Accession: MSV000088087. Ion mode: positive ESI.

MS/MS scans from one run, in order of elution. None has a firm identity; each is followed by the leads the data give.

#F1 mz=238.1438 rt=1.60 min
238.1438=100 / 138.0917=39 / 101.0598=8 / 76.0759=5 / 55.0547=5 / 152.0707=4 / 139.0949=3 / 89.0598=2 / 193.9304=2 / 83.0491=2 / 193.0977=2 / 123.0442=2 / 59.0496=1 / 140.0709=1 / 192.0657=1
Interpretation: Ion C13H20NO3+, likely [M+H]+ of C13H19NO3; structure open.
Assigned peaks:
  m/z 238.1438 C13H20NO3+ precursor
  m/z 152.0707 C8H10NO2+
  m/z 138.0917 C8H12NO+
  m/z 123.0442 C7H7O2+
  m/z 101.0598 C5H9O2+
  m/z 83.0491 C5H7O+
  m/z 76.0759 C3H10NO+
  m/z 55.0547 C4H7+

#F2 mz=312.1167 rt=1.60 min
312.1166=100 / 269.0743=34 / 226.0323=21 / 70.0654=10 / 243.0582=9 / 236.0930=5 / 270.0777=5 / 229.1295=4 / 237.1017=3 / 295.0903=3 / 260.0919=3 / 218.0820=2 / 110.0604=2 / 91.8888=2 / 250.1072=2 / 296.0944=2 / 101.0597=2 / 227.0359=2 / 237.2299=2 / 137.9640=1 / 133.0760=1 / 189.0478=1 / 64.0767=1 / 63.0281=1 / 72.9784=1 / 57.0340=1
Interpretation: Tentatively 6-piperazin-1-ylbenzo[b][1,4]benzothiazepin-2-ol, Oc1ccc2c(c1)Sc1ccccc1C(N1CCNCC1)=N2 (C17H17N3OS, [M+H]+).
Assigned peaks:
  m/z 312.1166 C17H18N3OS+ precursor
  m/z 295.0903 C17H15N2OS+
  m/z 269.0743 C15H13N2OS+
  m/z 243.0582 C13H11N2OS+
  m/z 237.1017 C15H13N2O+
  m/z 226.0323 C13H8NOS+
  m/z 189.0478 C10H9N2S+
  m/z 133.0760 C8H9N2+
  m/z 110.0604 C6H8NO+
  m/z 70.0654 C4H8N+
Candidates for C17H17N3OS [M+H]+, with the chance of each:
  6-piperazin-1-ylbenzo[b][1,4]benzothiazepin-2-ol, Oc1ccc2c(c1)Sc1ccccc1C(N1CCNCC1)=N2: 0.64
  6-piperazin-1-ylbenzo[b][1,4]benzothiazepin-9-ol, Oc1ccc2c(c1)Sc1ccccc1N=C2N1CCNCC1: 0.05
  none of these: 0.31

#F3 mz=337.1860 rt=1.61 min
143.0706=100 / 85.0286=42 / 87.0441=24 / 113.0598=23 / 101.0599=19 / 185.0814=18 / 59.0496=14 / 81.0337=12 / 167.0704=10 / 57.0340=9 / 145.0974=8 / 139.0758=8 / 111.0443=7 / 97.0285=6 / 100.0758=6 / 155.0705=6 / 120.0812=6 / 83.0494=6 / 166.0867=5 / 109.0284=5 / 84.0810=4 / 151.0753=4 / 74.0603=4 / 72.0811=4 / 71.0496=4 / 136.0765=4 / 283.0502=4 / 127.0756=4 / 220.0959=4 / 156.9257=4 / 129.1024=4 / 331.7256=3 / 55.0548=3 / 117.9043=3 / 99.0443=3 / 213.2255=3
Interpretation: Ranked ion formulas (unconfirmed): C15H29O8+ 0.76. Top candidate: [M+H]+ of C15H28O8. Assuming C15H29O8+: fragment formulas: 185.0814 C9H13O4+, 167.0704 C9H11O3+, 155.0705 C8H11O3+, 151.0753 C9H11O2+, 143.0706 C7H11O3+, 139.0758 C8H11O2+, 113.0598 C6H9O2+, 111.0443 C6H7O2+, 109.0284 C6H5O2+, 101.0599 C5H9O2+, 97.0285 C5H5O2+, 87.0441 C4H7O2+, 85.0286 C4H5O2+, 83.0494 C5H7O+, 81.0337 C5H5O+, 71.0496 C4H7O+, 59.0496 C3H7O+, 57.0340 C3H5O+.

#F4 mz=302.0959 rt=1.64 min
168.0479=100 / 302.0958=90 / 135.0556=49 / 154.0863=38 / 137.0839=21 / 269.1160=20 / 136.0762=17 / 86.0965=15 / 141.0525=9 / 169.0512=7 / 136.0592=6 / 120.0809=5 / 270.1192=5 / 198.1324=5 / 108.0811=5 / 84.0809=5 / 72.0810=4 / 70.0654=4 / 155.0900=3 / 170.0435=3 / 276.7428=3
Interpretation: Tentatively Cc1c[nH]c(CSc2nc3ccc(O)cc3[nH]2)c(C)c1=O (C15H15N3O2S, [M+H]+). Likely class: Benzimidazoles.
Assigned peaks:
  m/z 302.0958 C15H16N3O2S+ precursor
  m/z 269.1160 C15H15N3O2+•
  m/z 168.0479 C8H10NOS+
  m/z 154.0863 C8H12NO2+
  m/z 137.0839 C8H11NO+•
  m/z 136.0762 C8H10NO+
  m/z 135.0556 C7H7N2O+
  m/z 120.0809 C8H10N+
  m/z 108.0811 C7H10N+
  m/z 84.0809 C5H10N+
  m/z 72.0810 C4H10N+
Candidates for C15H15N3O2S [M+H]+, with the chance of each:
  Cc1c[nH]c(CSc2nc3ccc(O)cc3[nH]2)c(C)c1=O: 0.57
  COc1ccnc(CSc2nc3c(O)cccc3[nH]2)c1C (in silico): 0.04
  none of these: 0.39

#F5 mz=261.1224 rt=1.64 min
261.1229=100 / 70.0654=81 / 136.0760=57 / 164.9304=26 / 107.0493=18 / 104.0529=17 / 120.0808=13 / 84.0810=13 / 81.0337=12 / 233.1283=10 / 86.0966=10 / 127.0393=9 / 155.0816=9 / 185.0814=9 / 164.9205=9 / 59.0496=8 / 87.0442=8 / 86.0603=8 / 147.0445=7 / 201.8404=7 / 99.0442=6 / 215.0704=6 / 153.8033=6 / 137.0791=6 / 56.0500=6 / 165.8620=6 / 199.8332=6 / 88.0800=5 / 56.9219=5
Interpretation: Tentatively cyclo(tyrosyl-prolyl), O=C1NC(Cc2ccc(O)cc2)C(=O)N2CCCC12 or a related isomer (C14H16N2O3, [M+H]+). A better scan would help confirm this.
Assigned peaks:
  m/z 261.1229 C14H17N2O3+ precursor
  m/z 233.1283 C13H17N2O2+
  m/z 215.0704 C13H11O3+
  m/z 155.0816 C7H11N2O2+
  m/z 147.0445 C9H7O2+
  m/z 136.0760 C8H10NO+
  m/z 127.0393 C6H7O3+
  m/z 120.0808 C8H10N+
  m/z 107.0493 C7H7O+
  m/z 99.0442 C5H7O2+
  m/z 87.0442 C4H7O2+
  m/z 86.0966 C5H12N+
  m/z 86.0603 C4H8NO+
  m/z 84.0810 C5H10N+
  m/z 81.0337 C5H5O+
  m/z 70.0654 C4H8N+
  m/z 59.0496 C3H7O+
  m/z 56.0500 C3H6N+
Candidates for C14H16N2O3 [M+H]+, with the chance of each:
  cyclo(tyrosyl-prolyl), O=C1NC(Cc2ccc(O)cc2)C(=O)N2CCCC12: 0.58
  O=C1NC2CCCN(C2=O)C1Cc1ccc(O)cc1: 0.03
  none of these: 0.39

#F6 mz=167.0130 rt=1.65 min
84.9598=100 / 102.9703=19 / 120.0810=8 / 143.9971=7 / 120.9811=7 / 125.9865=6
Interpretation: Likely inorganic or metal-containing ion.

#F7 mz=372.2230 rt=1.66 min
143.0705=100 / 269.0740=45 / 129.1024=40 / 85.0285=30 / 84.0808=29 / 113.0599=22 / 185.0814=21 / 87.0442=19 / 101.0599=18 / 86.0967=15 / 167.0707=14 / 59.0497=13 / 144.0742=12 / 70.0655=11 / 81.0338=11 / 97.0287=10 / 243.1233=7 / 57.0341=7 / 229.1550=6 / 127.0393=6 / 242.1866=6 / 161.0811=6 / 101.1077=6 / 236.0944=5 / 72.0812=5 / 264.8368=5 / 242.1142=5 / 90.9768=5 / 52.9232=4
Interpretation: Ion formula probably C15H34NO9+.
Assigned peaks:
  m/z 243.1233 C12H19O5+
  m/z 185.0814 C9H13O4+
  m/z 167.0707 C9H11O3+
  m/z 161.0811 C7H13O4+
  m/z 143.0705 C7H11O3+
  m/z 127.0393 C6H7O3+
  m/z 113.0599 C6H9O2+
  m/z 101.0599 C5H9O2+
  m/z 97.0287 C5H5O2+
  m/z 87.0442 C4H7O2+
  m/z 85.0285 C4H5O2+
  m/z 81.0338 C5H5O+
  m/z 59.0497 C3H7O+
  m/z 57.0341 C3H5O+

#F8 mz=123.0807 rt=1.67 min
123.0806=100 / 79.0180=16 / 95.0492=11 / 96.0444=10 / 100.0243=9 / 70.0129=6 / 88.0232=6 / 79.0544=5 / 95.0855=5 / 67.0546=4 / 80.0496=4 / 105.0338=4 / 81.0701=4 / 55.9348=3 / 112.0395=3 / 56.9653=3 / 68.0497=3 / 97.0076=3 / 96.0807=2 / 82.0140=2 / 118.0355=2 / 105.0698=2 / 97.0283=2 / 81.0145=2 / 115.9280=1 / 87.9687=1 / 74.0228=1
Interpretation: Ion C8H11O+, likely [M+H]+ of C8H10O; structure open.

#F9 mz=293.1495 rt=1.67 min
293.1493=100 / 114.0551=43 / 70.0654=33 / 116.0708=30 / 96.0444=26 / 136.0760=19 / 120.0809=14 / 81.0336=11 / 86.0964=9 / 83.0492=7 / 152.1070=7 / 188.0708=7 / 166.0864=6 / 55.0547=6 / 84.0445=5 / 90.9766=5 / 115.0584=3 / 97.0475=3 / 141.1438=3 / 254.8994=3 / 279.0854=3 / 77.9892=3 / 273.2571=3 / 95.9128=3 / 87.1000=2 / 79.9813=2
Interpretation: Ion formula probably C15H21N2O4+.
Assigned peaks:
  m/z 293.1493 C15H21N2O4+ precursor
  m/z 188.0708 C11H10NO2+
  m/z 166.0864 C9H12NO2+
  m/z 152.1070 C9H14NO+
  m/z 136.0760 C8H10NO+
  m/z 120.0809 C8H10N+
  m/z 116.0708 C5H10NO2+
  m/z 114.0551 C5H8NO2+
  m/z 96.0444 C5H6NO+
  m/z 86.0964 C5H12N+
  m/z 84.0445 C4H6NO+
  m/z 83.0492 C5H7O+
  m/z 81.0336 C5H5O+
  m/z 70.0654 C4H8N+
  m/z 55.0547 C4H7+

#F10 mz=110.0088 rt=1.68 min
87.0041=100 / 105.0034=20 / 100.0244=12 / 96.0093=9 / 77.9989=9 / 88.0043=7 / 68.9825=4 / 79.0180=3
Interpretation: Probably not a sample metabolite as such: magnesium adduct ion, MgC3H4NO2+.

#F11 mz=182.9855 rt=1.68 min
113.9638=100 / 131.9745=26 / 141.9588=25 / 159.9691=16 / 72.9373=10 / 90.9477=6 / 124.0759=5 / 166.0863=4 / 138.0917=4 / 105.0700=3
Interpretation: Likely inorganic or metal-containing ion.

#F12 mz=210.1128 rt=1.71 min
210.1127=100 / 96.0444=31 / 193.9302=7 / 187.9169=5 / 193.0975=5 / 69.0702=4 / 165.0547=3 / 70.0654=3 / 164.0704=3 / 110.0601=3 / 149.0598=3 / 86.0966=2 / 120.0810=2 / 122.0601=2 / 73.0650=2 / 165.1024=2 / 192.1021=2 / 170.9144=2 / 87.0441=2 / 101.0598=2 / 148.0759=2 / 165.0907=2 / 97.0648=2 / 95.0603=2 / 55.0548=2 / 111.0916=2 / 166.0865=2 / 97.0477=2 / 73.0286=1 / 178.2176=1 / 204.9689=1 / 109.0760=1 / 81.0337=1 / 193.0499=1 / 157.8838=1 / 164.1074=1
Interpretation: Ion C11H16NO3+, likely [M+H]+ of C11H15NO3; structure open.
Assigned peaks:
  m/z 210.1127 C11H16NO3+ precursor
  m/z 192.1021 C11H14NO2+
  m/z 166.0865 C9H12NO2+
  m/z 165.0907 C10H13O2+
  m/z 165.0547 C9H9O3+
  m/z 164.0704 C9H10NO2+
  m/z 149.0598 C9H9O2+
  m/z 148.0759 C9H10NO+
  m/z 122.0601 C7H8NO+
  m/z 120.0810 C8H10N+
  m/z 110.0601 C6H8NO+
  m/z 101.0598 C5H9O2+
  m/z 97.0648 C6H9O+
  m/z 96.0444 C5H6NO+
  m/z 87.0441 C4H7O2+
  m/z 86.0966 C5H12N+
  m/z 73.0650 C4H9O+
  m/z 73.0286 C3H5O2+
  m/z 70.0654 C4H8N+
  m/z 69.0702 C5H9+
  m/z 55.0548 C4H7+
Candidates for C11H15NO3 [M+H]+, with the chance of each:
  6-(4-oxo-1-pyridinyl)hexanoic acid, O=C(O)CCCCCn1ccc(=O)cc1: 0.21
  CCC(C)C(C(=O)O)n1ccccc1=O (in silico): 0.03
  none of these: 0.76

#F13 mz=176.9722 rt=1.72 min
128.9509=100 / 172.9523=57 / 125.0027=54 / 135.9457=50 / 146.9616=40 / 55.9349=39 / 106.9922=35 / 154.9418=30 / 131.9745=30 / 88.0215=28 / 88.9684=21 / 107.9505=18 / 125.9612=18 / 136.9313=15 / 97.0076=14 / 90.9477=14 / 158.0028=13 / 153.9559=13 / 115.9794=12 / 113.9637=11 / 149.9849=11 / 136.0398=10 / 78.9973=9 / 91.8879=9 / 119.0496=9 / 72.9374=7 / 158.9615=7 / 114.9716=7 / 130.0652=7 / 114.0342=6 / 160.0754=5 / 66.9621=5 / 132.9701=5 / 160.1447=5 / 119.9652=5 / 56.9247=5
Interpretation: Likely inorganic or metal-containing ion.

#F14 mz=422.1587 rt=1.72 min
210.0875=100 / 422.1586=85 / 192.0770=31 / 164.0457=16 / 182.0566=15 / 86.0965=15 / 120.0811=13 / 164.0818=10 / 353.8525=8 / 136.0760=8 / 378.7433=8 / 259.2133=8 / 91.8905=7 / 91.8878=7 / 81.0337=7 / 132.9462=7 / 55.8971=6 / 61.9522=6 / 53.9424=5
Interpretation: Tentatively O=c1n(CCCN2CCN(c3ccc(O)c(Cl)c3)CC2)nc2n1C=CC(O)C2O (C19H24ClN5O4, [M+H]+).
Assigned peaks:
  m/z 422.1586 C19H25ClN5O4+ precursor
  m/z 210.0875 C9H12N3O3+
  m/z 192.0770 C9H10N3O2+
  m/z 182.0566 C7H8N3O3+
  m/z 164.0818 C8H10N3O+
  m/z 164.0457 C7H6N3O2+
  m/z 136.0760 C8H10NO+
  m/z 120.0811 C8H10N+
  m/z 86.0965 C5H12N+
  m/z 81.0337 C5H5O+
Candidates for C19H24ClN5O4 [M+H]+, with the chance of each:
  O=c1n(CCCN2CCN(c3ccc(O)c(Cl)c3)CC2)nc2n1C=CC(O)C2O: 0.60
  none of these: 0.40

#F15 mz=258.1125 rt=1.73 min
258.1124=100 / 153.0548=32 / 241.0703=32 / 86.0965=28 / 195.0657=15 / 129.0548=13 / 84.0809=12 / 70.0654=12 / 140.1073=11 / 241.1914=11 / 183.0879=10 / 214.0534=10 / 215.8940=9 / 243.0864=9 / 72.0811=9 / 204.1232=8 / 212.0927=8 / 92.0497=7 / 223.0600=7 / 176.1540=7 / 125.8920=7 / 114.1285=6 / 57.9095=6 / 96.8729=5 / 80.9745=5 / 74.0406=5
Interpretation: Ion formula probably C15H16NO3+.

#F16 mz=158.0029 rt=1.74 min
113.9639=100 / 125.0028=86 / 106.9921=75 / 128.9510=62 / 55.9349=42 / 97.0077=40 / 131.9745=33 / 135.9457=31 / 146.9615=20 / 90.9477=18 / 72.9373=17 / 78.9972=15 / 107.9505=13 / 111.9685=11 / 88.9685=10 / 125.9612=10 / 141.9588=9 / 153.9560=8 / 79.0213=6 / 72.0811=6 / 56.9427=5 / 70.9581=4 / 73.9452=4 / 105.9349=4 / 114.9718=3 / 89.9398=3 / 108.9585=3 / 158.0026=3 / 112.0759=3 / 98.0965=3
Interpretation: Likely inorganic or metal-containing ion. A better scan would help confirm this.
